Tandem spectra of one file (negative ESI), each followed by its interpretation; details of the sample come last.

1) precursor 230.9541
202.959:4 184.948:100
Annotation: Likely inorganic or metal-containing ion. Confidence 0.80. Elutes at 6.4 min. CE 25.

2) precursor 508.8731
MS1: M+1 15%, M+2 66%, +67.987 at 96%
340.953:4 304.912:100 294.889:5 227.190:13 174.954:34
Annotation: Likely inorganic or metal-containing ion. Confidence 0.80. Elutes at 6.4 min. CE 25.

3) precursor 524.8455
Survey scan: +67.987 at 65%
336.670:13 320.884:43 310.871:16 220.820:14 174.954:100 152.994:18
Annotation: Likely inorganic or metal-containing ion. Confidence 0.80. Elutes at 6.4 min. CE 25.

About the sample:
Organism: Mus musculus
Instrument: Thermo Q Exactive Plus Orbitrap
This injection: genotype: LBP overexpression knock-in (LBP KI/KI); time: 16 weeks; treatment: normal diet; method: negative mode, reversed phase C18; material: liver; chromatography: Reversed phase; ACQUITY UPLC CSH C18 (100 x 2.1mm,1.7um)
Title: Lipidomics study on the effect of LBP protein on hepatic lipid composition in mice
